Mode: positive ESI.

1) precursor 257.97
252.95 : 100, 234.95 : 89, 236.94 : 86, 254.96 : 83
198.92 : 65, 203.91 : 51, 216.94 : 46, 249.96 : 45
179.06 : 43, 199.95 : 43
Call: Likely inorganic or metal-containing ion. RT = 13.6 min

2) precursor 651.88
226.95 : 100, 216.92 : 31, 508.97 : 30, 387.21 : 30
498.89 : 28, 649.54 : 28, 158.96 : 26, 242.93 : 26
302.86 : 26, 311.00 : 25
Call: Likely inorganic or metal-containing ion. RT = 12.1 min

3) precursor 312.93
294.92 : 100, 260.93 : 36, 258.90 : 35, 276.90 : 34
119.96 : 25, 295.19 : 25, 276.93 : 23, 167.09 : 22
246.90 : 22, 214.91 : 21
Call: Likely inorganic or metal-containing ion. RT = 13.7 min

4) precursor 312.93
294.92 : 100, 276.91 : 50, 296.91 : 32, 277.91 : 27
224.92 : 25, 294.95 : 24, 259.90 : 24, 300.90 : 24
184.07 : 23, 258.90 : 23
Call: Likely inorganic or metal-containing ion. RT = 13.9 min

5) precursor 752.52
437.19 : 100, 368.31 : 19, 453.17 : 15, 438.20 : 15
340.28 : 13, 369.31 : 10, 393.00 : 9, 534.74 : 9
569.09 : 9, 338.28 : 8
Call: Best ion formula, uncertain: C42H75NO8P+. RT = 5.6 min

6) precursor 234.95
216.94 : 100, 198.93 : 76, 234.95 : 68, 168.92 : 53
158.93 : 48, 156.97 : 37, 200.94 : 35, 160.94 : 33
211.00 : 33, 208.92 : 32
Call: Likely inorganic or metal-containing ion. RT = 13.5 min

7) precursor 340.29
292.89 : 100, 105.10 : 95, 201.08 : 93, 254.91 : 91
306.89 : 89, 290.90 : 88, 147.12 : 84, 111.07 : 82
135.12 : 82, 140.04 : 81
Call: Best ion formula, uncertain: C20H38NO3+. A better scan would help confirm this. RT = 5.1 min

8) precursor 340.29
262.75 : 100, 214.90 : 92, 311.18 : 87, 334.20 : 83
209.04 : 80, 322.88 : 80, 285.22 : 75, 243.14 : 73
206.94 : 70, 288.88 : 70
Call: Best ion formula, uncertain: C18H39NNaO3+. This ion alone may not settle the call. RT = 4.6 min

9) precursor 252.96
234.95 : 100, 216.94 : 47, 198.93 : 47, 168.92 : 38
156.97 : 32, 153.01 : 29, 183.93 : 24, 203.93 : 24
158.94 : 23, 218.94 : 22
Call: Likely inorganic or metal-containing ion. RT = 13.8 min

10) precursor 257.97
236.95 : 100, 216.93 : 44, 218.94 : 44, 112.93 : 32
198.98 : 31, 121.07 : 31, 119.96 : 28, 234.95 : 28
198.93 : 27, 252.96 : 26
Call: Likely inorganic or metal-containing ion. RT = 13.6 min

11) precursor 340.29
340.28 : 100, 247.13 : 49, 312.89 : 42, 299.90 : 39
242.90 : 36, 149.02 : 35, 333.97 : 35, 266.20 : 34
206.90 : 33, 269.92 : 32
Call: Best ion formula, uncertain: C20H38NO3+. A better scan would help confirm this. RT = 5.1 min

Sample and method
Study organism: Bryozoan and Tunicates
Mass spectrometer: maXis
Preparation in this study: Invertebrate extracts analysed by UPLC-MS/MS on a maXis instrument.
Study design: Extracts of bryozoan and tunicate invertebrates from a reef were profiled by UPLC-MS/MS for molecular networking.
Method: UPLC-MS/MS, maXis
Material: invertebrate extract (bryozoan or tunicate)
Data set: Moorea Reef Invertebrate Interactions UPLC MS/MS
Keywords: SILAC, Yeast
